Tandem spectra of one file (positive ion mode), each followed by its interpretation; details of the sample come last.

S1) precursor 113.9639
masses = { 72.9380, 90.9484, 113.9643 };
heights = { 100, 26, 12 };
Likely iron adduct ion: FeC2H4NO+. Confidence 0.97. Elutes at 431 s.

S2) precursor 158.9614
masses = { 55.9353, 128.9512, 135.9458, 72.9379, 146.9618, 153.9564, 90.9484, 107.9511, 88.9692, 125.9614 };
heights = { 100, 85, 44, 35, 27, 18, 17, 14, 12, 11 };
Reads as inorganic or metal-containing ion. Confidence 0.80. Elutes at 435 s.

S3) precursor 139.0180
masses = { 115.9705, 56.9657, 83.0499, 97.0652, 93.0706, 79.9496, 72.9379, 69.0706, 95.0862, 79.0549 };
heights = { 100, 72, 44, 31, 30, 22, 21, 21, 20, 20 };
Unknown. Elutes at 431 s.

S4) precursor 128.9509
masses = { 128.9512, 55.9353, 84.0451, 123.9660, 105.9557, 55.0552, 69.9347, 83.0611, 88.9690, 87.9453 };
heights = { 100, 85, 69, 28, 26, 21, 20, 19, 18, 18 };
Best ion formula, uncertain: C2H3Cl2O2+. Some main peaks are unassigned, so the spectrum may be mixed. Elutes at 432 s.

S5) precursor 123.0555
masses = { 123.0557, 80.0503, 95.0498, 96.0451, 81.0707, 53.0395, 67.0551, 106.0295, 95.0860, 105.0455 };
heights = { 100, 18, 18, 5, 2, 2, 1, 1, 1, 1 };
ion = ["C6H7N2O+ (precursor)", "C5H6N+ (HNCO lost)", "", "C5H6NO+ (HCN lost)", "", "C4H5+ (C2H2N2O lost)", "C5H7+ (CN2O lost)", "C6H4NO+ (NH3 lost)", "", "C6H5N2+ (H2O lost)"]
Tentatively Nicotinamide, NC(=O)c1cccnc1 or a related isomer (C6H6N2O, [M+H]+). Likely class: Pyridines and derivatives. Confidence 0.68. Elutes at 425 s.
Ranked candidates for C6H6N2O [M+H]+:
- Nicotinamide, NC(=O)c1cccnc1 (0.42)
- something else (0.58)

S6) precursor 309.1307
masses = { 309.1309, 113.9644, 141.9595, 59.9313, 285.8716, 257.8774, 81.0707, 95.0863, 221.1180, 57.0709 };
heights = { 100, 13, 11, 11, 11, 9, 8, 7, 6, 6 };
Best ion formula, uncertain: C14H22NaO6+. This ion alone may not settle the call. Elutes at 425 s.

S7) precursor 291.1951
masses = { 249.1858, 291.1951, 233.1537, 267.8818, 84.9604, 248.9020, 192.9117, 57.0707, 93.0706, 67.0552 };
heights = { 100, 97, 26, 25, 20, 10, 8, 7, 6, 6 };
Precursor loses C2H2O to 249.1858. Fragments with one fitting formula: 93.0706 C7H9+, 67.0552 C5H7+, 57.0707 C4H9+. Formula candidates: C18H27O3+ 0.35. Elutes at 433 s.

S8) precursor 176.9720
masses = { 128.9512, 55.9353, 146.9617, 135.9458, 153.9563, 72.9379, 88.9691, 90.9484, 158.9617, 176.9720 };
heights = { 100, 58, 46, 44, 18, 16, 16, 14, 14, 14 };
Reads as inorganic or metal-containing ion. Confidence 0.80. Elutes at 427 s.

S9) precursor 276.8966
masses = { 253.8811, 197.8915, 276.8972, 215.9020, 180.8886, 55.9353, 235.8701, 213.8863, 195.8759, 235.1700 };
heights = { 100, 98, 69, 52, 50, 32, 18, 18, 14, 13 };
Reads as inorganic or metal-containing ion. Confidence 0.80. Elutes at 422 s.

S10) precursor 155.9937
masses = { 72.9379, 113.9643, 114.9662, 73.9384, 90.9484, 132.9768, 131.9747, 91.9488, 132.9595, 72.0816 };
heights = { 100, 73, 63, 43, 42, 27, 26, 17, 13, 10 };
Reads as inorganic or metal-containing ion. Confidence 0.80. Elutes at 419 s.

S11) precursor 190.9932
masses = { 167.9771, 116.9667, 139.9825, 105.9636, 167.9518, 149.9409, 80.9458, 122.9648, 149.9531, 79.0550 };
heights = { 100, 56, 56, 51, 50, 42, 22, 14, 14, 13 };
Reads as inorganic or metal-containing ion. Confidence 0.80. Elutes at 429 s.

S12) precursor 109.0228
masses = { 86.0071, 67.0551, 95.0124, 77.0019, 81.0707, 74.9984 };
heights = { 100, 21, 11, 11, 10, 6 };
Unassigned. Elutes at 417 s.

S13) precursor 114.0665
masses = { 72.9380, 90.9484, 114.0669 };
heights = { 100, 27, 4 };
Best ion formula, uncertain: C4H8N3O+. Some main peaks are unassigned, so the spectrum may be mixed. Elutes at 435 s.

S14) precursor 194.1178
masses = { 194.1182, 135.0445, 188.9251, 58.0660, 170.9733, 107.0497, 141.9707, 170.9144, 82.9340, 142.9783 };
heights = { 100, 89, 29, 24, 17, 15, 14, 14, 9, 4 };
ion = ["C11H16NO2+ (precursor)", "C8H7O2+ (C3H9N lost)", "", "C3H8N+", "", "C7H7O+ (C4H9NO lost)", "", "", "", ""]
Tentatively (4-carboxyphenyl)methyl-trimethylazanium, C[N+](C)(C)Cc1ccc(C(=O)O)cc1 or a related isomer (C11H16NO2, [M]+). Confidence 0.51. Elutes at 426 s.
Ranked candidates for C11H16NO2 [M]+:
- (4-carboxyphenyl)methyl-trimethylazanium, C[N+](C)(C)Cc1ccc(C(=O)O)cc1 (0.38)
- (3-carboxyphenyl)methyl-trimethylazanium, C[N+](C)(C)Cc1cccc(C(=O)O)c1 (0.03)
- something else (0.59)

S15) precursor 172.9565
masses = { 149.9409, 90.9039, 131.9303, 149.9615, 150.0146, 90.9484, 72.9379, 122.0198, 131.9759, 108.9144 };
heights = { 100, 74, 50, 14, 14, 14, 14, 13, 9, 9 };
Reads as inorganic or metal-containing ion. Confidence 0.80. Elutes at 428 s.

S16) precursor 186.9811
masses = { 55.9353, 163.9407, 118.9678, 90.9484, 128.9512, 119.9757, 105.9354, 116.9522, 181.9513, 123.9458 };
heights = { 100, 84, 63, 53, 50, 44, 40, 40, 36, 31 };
Reads as inorganic or metal-containing ion. Confidence 0.80. Elutes at 430 s.

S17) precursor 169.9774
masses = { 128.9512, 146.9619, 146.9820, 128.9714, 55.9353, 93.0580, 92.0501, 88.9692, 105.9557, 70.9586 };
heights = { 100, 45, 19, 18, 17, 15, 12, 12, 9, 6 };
Reads as inorganic or metal-containing ion. Confidence 0.80. Elutes at 424 s.

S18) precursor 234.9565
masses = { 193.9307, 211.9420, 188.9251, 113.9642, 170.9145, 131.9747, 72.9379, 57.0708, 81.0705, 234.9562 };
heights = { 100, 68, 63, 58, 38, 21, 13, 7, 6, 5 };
Reads as inorganic or metal-containing ion. Confidence 0.80. Elutes at 420 s.

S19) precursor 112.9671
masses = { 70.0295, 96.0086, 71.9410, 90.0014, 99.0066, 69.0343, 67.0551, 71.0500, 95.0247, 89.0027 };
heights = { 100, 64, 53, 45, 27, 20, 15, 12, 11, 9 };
Not annotated. Elutes at 420 s.

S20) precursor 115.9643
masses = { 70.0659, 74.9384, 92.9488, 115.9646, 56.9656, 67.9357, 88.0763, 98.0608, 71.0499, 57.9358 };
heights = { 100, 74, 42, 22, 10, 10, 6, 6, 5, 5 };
Likely nickel adduct ion: NiC2H4NO+. Confidence 0.82. Elutes at 424 s.

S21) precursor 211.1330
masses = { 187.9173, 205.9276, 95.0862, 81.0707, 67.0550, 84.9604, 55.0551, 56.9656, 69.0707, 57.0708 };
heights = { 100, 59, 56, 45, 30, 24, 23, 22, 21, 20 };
Fragments with one fitting formula: 95.0862 C7H11+, 81.0707 C6H9+, 69.0707 C5H9+, 67.0550 C5H7+, 57.0708 C4H9+, 55.0551 C4H7+. Elutes at 427 s.

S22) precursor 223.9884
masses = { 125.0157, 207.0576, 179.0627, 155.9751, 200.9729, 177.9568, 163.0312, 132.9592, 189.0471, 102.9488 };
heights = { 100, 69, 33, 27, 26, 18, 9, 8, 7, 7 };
Reads as inorganic or metal-containing ion. This scan alone may not settle the call. Confidence 0.78. Elutes at 420 s.

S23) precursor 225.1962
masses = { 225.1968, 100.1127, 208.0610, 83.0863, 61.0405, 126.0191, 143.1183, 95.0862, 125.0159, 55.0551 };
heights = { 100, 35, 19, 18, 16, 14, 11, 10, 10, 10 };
ion = ["C13H25N2O+ (precursor)", "C6H14N+", "", "C6H11+", "", "", "C7H15N2O+ (C6H10 lost)", "C7H11+", "", "C4H7+"]
[M+H]+ of C13H24N2O; probably Dicyclohexylurea, O=C(NC1CCCCC1)NC1CCCCC1 or a near isomer. Likely class: Organic carbonic acids and derivatives. Confidence 0.87. Elutes at 434 s.
Ranked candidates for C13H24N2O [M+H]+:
- Dicyclohexylurea, O=C(NC1CCCCC1)NC1CCCCC1 (0.46)
- something else (0.54)

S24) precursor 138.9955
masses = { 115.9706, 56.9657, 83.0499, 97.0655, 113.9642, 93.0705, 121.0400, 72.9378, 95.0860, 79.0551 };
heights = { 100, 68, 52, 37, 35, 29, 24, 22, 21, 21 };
Not annotated. Elutes at 421 s.

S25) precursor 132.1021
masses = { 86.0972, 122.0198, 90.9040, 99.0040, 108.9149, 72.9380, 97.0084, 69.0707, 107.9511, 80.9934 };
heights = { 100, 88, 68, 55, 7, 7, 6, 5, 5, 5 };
Ion formula C6H14NO2+; adduct and structure open. This scan alone may not settle the call. Some main peaks are unassigned, so the spectrum may be mixed. Elutes at 419 s.

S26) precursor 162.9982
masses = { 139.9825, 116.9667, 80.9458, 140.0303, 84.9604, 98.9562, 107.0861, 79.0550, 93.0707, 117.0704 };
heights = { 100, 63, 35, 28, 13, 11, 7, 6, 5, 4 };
Reads as inorganic or metal-containing ion. This scan alone may not settle the call. Confidence 0.78. Elutes at 427 s.

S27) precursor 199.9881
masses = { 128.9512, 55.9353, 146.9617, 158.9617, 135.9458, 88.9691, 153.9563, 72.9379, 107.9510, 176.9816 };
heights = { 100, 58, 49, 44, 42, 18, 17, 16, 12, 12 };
Reads as inorganic or metal-containing ion. Confidence 0.80. Elutes at 434 s.

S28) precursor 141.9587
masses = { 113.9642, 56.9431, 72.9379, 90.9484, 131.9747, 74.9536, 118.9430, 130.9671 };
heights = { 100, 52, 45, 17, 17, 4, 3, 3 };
Reads as inorganic or metal-containing ion. Confidence 0.80. Elutes at 426 s.

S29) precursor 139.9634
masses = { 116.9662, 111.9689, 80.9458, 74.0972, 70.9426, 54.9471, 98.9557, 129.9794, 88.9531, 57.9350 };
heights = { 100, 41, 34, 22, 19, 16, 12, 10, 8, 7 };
Reads as inorganic or metal-containing ion. Confidence 0.80. Elutes at 431 s.

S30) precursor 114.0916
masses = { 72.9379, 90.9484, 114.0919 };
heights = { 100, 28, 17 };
Best ion formula, uncertain: C6H12NO+. Some main peaks are unassigned, so the spectrum may be mixed. Elutes at 430 s.

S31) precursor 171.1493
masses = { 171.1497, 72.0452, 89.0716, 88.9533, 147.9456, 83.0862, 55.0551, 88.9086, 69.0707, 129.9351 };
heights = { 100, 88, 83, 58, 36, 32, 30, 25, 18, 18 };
ion = ["C9H19N2O+ (precursor)", "C3H6NO+ (C6H13N lost)", "C3H9N2O+ (C6H10 lost)", "", "", "C6H11+ (C3H8N2O lost)", "C4H7+", "", "C5H9+", ""]
C9H19N2O+; most likely C9H18N2O as [M+H]+. No structure assigned. Confidence 0.86. Elutes at 423 s.
Ranked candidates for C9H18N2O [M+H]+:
- 3-Cyclohexyl-1,1-dimethylurea, CN(C)C(=O)NC1CCCCC1 (0.39)
- something else (0.61)

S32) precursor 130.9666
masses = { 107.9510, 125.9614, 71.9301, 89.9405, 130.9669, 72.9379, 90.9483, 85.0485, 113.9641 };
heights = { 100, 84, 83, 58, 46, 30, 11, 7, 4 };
Reads as inorganic or metal-containing ion. Confidence 0.80. Elutes at 428 s.

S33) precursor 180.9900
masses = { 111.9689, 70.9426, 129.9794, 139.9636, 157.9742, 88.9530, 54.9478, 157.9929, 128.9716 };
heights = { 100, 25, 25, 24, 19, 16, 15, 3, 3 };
Reads as inorganic or metal-containing ion. Confidence 0.80. Elutes at 428 s.

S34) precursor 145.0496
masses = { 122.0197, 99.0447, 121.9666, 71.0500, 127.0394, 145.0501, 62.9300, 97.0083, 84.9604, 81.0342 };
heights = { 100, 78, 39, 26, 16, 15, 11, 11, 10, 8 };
Ion formula C6H9O4+; adduct and structure open. Some main peaks are unassigned, so the spectrum may be mixed. Elutes at 426 s.

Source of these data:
Organism or sample type: Mus musculus
Mass spectrometer: Q Exactive Plus
Material: lung tissue
Treatment: influenza A virus infection
Extract: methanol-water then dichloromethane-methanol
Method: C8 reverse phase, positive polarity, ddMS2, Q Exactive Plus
Latitude and longitude as deposited: 35.19 N, 97.44 W
Health: influenza
Project: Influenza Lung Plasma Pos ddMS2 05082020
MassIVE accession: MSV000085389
